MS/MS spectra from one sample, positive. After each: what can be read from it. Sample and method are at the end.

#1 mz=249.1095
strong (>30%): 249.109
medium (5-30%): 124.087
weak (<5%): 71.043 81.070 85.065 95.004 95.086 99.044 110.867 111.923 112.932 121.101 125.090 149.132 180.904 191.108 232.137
Ion formula probably C12H18NaO4+. This scan alone may not settle the call. Estimated probability 0.72. Retention 3.6 min.
Annotated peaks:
  249.109 C12H18NaO4+ (precursor)
  191.108 C12H15O2+
  121.101 C9H13+
  99.044 C5H7O2+
  95.086 C7H11+
  85.065 C5H9O+
  81.070 C6H9+
Possible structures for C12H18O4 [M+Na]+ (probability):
  diethyl (1S,2S)-4-methylidenecyclopentane-1,2-dicarboxylate, C=C1CC(C(=O)OCC)C(C(=O)OCC)C1 0.08
  COC(=O)C=C1CCCCC1(C)C(=O)OC 0.03
  other 0.89

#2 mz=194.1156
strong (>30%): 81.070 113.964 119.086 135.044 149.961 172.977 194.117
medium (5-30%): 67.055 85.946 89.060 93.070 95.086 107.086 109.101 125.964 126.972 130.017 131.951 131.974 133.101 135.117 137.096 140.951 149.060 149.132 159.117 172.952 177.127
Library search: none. No confident formula. By mass alone: 137.096 C9H13O+, 135.117 C10H15+, 133.101 C10H13+, 109.101 C8H13+, 95.086 C7H11+, 89.060 C4H9O2+, 81.070 C6H9+. Retention 3.4 min.

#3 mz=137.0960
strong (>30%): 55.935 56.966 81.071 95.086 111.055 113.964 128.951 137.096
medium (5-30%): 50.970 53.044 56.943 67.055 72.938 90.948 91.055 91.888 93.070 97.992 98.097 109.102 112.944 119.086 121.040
Likely formula C9H12O ([M+H]+, ion C9H13O+). Retention 3.6 min.

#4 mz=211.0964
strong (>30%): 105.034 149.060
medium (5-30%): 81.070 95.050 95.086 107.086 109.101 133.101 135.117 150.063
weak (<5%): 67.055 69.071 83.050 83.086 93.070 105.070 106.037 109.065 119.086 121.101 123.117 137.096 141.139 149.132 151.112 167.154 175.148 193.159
Tentatively 2-(2-Hydroxyethoxy)ethyl benzoate, O=C(OCCOCCO)c1ccccc1 (C11H14O4, [M+H]+). Class: Benzene and substituted derivatives. Estimated probability 0.65. Retention 3.4 min.
Annotated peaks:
  149.060 C9H9O2+
  133.101 C10H13+
  109.101 C8H13+
  107.086 C8H11+
  105.034 C7H5O+
  95.086 C7H11+
  95.050 C6H7O+
  81.070 C6H9+
Possible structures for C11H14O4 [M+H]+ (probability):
  2-(2-Hydroxyethoxy)ethyl benzoate, O=C(OCCOCCO)c1ccccc1 0.65
  other 0.35

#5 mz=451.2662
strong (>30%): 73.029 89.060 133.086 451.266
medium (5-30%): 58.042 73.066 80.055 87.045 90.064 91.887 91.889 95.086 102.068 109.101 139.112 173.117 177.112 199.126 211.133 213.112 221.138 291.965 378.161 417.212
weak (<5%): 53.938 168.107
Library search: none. Formula candidates: C23H40NaO7+ (score 0.25, explains 68%). By mass alone: 173.117 C9H17O3+, 139.112 C9H15O+, 133.086 C6H13O3+, 109.101 C8H13+, 95.086 C7H11+, 89.060 C4H9O2+, 87.045 C4H7O2+, 73.029 C3H5O2+. Retention 3.5 min.

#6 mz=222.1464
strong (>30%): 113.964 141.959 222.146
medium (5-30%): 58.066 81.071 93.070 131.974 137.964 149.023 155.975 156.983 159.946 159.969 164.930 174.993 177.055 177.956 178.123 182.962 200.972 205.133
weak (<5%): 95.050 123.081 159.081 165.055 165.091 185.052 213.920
The ion is C11H21NNaO2+. This ion alone may not settle the call. Much of the strong signal is not assigned to this ion. Retention 3.4 min.

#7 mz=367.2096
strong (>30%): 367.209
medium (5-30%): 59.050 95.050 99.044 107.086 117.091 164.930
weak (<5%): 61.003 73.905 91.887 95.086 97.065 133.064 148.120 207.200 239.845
Ion formula probably C18H32NaO6+. This ion alone may not settle the call. Estimated probability 0.64. Retention 3.4 min.
Annotated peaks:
  367.209 C18H32NaO6+ (precursor)
  117.091 C6H13O2+
  107.086 C8H11+
  99.044 C5H7O2+
  97.065 C6H9O+
  95.086 C7H11+
  95.050 C6H7O+
  59.050 C3H7O+

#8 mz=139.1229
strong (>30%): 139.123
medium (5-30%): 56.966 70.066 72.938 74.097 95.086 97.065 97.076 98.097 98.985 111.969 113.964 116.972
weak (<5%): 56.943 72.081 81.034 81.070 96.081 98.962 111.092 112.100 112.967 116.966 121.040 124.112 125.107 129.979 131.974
Ion formula probably C8H15N2+. This spectrum alone may not be enough to confirm it. Retention 3.5 min.

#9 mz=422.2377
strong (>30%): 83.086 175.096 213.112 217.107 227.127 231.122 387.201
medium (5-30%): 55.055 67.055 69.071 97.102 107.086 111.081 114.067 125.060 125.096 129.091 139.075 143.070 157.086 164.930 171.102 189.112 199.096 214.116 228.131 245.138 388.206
Ion formula probably C19H36NO9+. Retention 3.6 min.
Annotated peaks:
  387.201 C19H31O8+
  245.138 C12H21O5+
  231.122 C11H19O5+
  227.127 C12H19O4+
  217.107 C10H17O5+
  213.112 C11H17O4+
  199.096 C10H15O4+
  189.112 C9H17O4+
  175.096 C8H15O4+
  171.102 C9H15O3+
  157.086 C8H13O3+
  143.070 C7H11O3+
  139.075 C8H11O2+
  129.091 C7H13O2+
  125.096 C8H13O+
  125.060 C7H9O2+
  111.081 C7H11O+
  107.086 C8H11+
  97.102 C7H13+
  83.086 C6H11+
  69.071 C5H9+
  67.055 C5H7+
  55.055 C4H7+

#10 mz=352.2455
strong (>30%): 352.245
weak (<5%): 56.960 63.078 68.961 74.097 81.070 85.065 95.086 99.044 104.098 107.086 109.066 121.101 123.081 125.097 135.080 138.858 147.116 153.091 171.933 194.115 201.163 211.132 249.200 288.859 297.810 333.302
Ion formula probably C18H35NNaO4+. This ion alone may not settle the call. Estimated probability 0.78. Retention 3.5 min.
Annotated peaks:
  352.245 C18H35NNaO4+ (precursor)
  211.132 C10H20NaO3+
  194.115 C9H17NNaO2+
  153.091 C9H13O2+
  147.116 C11H15+
  135.080 C9H11O+
  125.097 C8H13O+
  123.081 C8H11O+
  121.101 C9H13+
  109.066 C7H9O+
  107.086 C8H11+
  99.044 C5H7O2+
  95.086 C7H11+
  85.065 C5H9O+
  81.070 C6H9+
  74.097 C4H12N+

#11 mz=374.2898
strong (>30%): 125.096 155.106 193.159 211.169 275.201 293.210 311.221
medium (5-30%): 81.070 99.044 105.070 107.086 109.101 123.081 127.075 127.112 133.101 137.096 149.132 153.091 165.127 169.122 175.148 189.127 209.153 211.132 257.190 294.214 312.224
Likely formula C20H36O5 ([M+NH4]+, ion C20H40NO5+). This scan alone may not settle the call. Estimated probability 0.71. Retention 3.6 min.
Annotated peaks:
  275.201 C18H27O2+
  257.190 C18H25O+
  211.169 C13H23O2+
  193.159 C13H21O+
  189.127 C13H17O+
  175.148 C13H19+
  169.122 C10H17O2+
  165.127 C11H17O+
  155.106 C9H15O2+
  153.091 C9H13O2+
  149.132 C11H17+
  137.096 C9H13O+
  133.101 C10H13+
  127.112 C8H15O+
  127.075 C7H11O2+
  125.096 C8H13O+
  123.081 C8H11O+
  109.101 C8H13+
  107.086 C8H11+
  105.070 C8H9+
  99.044 C5H7O2+
  81.070 C6H9+

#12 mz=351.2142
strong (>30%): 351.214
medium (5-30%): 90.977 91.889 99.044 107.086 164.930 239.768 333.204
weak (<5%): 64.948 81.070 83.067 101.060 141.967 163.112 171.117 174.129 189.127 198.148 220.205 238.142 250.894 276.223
Ion formula probably C18H32NaO5+. This ion alone may not settle the call. Retention 3.4 min.

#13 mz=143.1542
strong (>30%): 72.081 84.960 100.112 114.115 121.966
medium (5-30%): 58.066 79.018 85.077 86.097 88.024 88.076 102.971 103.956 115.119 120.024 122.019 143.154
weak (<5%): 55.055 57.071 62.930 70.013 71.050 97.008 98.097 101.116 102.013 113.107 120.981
Likely formula C8H18N2 ([M+H]+, ion C8H19N2+). Estimated probability 0.73. Retention 3.6 min.
Annotated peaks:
  143.154 C8H19N2+ (precursor)
  100.112 C6H14N+
  98.097 C6H12N+
  86.097 C5H12N+
  85.077 C4H9N2+
  72.081 C4H10N+
  58.066 C3H8N+

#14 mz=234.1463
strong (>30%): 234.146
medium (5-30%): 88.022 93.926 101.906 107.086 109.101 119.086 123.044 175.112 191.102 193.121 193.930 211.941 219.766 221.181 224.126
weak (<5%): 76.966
Likely inorganic or metal-containing ion. This scan alone may not settle the call. Estimated probability 0.78. Retention 3.6 min.

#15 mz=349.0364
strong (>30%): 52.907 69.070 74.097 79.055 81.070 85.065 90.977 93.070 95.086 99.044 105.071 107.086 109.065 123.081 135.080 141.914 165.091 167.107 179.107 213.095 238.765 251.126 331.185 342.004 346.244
Likely Sulfadimethoxine, COc1cc(NS(=O)(=O)c2ccc(N)cc2)nc(OC)n1 (C12H14N4O4S, [M+K]+). This ion alone may not settle the call. Estimated probability 0.73. Retention 3.4 min.
Annotated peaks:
  167.107 C8H13N3O+•
  165.091 C10H13O2+
  135.080 C9H11O+
  123.081 C8H11O+
  109.065 C7H9O+
  107.086 C8H11+
  105.071 C8H9+
  99.044 C5H7O2+
  95.086 C7H11+
  93.070 C7H9+
  85.065 C5H9O+
  81.070 C6H9+
  79.055 C6H7+
  69.070 C5H9+

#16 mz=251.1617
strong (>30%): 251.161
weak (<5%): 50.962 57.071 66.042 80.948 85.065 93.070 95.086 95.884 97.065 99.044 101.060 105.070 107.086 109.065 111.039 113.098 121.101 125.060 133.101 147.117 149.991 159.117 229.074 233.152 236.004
Ion formula probably C13H24NaO3+. This scan alone may not settle the call. Estimated probability 0.82. Retention 3.7 min.
Annotated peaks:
  251.161 C13H24NaO3+ (precursor)
  233.152 C13H22NaO2+
  159.117 C12H15+
  147.117 C11H15+
  133.101 C10H13+
  125.060 C7H9O2+
  121.101 C9H13+
  109.065 C7H9O+
  107.086 C8H11+
  105.070 C8H9+
  101.060 C5H9O2+
  99.044 C5H7O2+
  97.065 C6H9O+
  95.086 C7H11+
  93.070 C7H9+
  85.065 C5H9O+
  57.071 C4H9+

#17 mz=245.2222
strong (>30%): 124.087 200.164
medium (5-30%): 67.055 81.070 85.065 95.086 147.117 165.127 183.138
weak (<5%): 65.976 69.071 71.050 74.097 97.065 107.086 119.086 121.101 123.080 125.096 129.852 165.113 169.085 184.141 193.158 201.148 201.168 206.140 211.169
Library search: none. No confident formula. Neutral losses: C2H7N to 200.164. By mass alone: 85.065 C5H9O+. Retention 3.4 min.

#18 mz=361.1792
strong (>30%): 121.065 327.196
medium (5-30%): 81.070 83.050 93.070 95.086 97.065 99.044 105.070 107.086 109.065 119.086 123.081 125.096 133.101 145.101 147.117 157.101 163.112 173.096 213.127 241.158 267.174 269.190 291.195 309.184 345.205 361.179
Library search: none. No confident formula. By mass alone: 163.112 C11H15O+, 157.101 C12H13+, 147.117 C11H15+, 145.101 C11H13+, 133.101 C10H13+, 125.096 C8H13O+, 123.081 C8H11O+, 121.065 C8H9O+, 119.086 C9H11+, 109.065 C7H9O+, 107.086 C8H11+, 105.070 C8H9+, 99.044 C5H7O2+, 97.065 C6H9O+, 95.086 C7H11+, 93.070 C7H9+, 83.050 C5H7O+, 81.070 C6H9+. Retention 3.4 min.

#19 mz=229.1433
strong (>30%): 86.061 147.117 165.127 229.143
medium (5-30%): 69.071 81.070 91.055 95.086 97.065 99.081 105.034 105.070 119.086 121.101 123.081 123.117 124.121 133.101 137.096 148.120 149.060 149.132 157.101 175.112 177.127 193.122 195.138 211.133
Tentatively the lipid FA 12:2;O2 (C12H20O4, [M+H]+). Estimated probability 0.64. Retention 3.7 min.
Annotated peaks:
  229.143 C12H21O4+ (precursor)
  211.133 C12H19O3+
  193.122 C12H17O2+
  175.112 C12H15O+
  165.127 C11H17O+
  157.101 C12H13+
  149.132 C11H17+
  149.060 C9H9O2+
  147.117 C11H15+
  137.096 C9H13O+
  133.101 C10H13+
  123.117 C9H15+
  123.081 C8H11O+
  121.101 C9H13+
  119.086 C9H11+
  105.070 C8H9+
  105.034 C7H5O+
  99.081 C6H11O+
  97.065 C6H9O+
  95.086 C7H11+
  91.055 C7H7+
  81.070 C6H9+
  69.071 C5H9+

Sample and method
Sample origin: Homo sapiens
MS platform: Q Exactive
Study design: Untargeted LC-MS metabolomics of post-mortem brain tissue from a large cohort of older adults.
Sample: material: brain tissue
Title: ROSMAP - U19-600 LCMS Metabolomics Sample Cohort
Tags: brain
